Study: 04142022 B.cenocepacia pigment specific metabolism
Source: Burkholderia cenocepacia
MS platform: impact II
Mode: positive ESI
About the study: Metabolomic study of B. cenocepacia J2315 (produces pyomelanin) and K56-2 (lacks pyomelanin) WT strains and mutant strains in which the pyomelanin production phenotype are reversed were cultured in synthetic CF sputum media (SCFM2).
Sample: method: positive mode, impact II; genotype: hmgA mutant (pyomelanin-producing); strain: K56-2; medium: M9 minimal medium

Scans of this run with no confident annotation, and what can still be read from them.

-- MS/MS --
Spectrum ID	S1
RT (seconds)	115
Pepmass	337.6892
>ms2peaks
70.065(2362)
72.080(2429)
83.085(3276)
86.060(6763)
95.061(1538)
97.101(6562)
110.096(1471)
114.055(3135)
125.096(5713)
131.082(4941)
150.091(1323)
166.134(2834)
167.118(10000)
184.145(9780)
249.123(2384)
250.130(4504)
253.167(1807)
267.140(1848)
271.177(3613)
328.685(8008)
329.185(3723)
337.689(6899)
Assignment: Small ions: 114.055 C5H8NO2+, 110.096 C7H12N+, 97.101 C7H13+, 95.061 C5H7N2+, 86.060 C4H8NO+, 83.085 C6H11+, 72.080 C4H10N+, 70.065 C4H8N+. Possible markers: 70.065 (proline immonium).

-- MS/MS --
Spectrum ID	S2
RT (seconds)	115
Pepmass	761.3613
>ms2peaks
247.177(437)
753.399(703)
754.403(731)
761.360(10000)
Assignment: Tentative composition C29H54N8NaO14+. Another ion of the same compound would help confirm this.

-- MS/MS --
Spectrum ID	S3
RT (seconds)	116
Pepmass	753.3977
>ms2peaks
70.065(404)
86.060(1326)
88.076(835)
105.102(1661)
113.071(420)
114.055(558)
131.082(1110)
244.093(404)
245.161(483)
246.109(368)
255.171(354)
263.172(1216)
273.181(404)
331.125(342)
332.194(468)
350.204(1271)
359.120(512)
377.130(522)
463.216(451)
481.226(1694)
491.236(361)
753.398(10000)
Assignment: Ranked ion formulas (unconfirmed): C41H57N2O11+ 0.09. Small ions: 114.055 C5H8NO2+, 113.071 C5H9N2O+, 105.102 C4H13N2O+, 88.076 C4H10NO+, 86.060 C4H8NO+, 70.065 C4H8N+. Possible markers: 70.065 (proline immonium).

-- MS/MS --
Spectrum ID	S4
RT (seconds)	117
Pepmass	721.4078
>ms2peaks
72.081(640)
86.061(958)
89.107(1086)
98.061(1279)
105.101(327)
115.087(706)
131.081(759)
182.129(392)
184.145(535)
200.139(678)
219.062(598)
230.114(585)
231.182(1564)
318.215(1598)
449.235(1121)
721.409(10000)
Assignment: Small ions: 115.087 C5H11N2O+, 105.101 C4H13N2O+, 89.107 C4H13N2+, 86.061 C4H8NO+, 72.081 C4H10N+.

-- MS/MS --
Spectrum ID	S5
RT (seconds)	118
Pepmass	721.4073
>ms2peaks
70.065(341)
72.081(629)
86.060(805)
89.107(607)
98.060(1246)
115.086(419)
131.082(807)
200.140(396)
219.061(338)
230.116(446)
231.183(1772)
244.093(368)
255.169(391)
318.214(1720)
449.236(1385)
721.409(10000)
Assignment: Small ions: 115.086 C5H11N2O+, 89.107 C4H13N2+, 86.060 C4H8NO+, 72.081 C4H10N+, 70.065 C4H8N+. Possible markers: 70.065 (proline immonium).

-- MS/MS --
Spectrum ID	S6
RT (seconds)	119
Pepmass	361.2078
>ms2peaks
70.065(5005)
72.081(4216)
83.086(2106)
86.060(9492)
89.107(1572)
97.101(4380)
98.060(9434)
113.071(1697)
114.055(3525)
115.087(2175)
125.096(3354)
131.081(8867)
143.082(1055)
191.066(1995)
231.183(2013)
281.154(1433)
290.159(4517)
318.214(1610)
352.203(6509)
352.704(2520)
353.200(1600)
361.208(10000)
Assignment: Tentative composition C15H29N4O6+. The call may need more than this one scan. Confidence 0.78.
Peak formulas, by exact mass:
- 70.065: C4H8N+
- 72.081: C4H10N+
- 83.086: C6H11+
- 86.060: C4H8NO+
- 89.107: C4H13N2+
- 97.101: C7H13+
- 98.060: C5H8NO+
- 113.071: C5H9N2O+
- 114.055: C5H8NO2+
- 115.087: C5H11N2O+
- 125.096: C8H13O+
- 143.082: C6H11N2O2+
- 191.066: C6H11N2O5+
- 290.159: C13H24NO6+ (C2H5N3 lost)
- 361.208: C15H29N4O6+ (precursor)
Candidates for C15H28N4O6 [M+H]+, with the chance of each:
- 17% Ile-Gln-Thr, CCC(C)C(N)C(=O)NC(CCC(N)=O)C(=O)NC(C(=O)O)C(C)O
- 5% Leu-Gln-Thr, CC(C)CC(N)C(=O)NC(CCC(N)=O)C(=O)NC(C(=O)O)C(C)O
- 78% none of these

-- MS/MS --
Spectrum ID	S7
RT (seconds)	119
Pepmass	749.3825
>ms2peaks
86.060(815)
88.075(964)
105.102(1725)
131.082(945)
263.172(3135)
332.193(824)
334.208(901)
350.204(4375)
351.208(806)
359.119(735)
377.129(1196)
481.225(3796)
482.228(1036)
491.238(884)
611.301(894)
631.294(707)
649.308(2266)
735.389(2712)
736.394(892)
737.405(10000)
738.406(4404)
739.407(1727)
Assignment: Small ions: 105.102 C4H13N2O+, 88.075 C4H10NO+, 86.060 C4H8NO+.

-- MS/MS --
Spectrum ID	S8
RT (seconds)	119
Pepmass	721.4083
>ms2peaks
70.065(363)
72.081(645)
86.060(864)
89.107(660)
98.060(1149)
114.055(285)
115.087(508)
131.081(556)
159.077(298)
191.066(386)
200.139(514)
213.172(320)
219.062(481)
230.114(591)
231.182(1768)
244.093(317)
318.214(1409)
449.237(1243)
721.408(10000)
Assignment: Small ions: 115.087 C5H11N2O+, 114.055 C5H8NO2+, 89.107 C4H13N2+, 86.060 C4H8NO+, 72.081 C4H10N+, 70.065 C4H8N+. Possible markers: 70.065 (proline immonium).
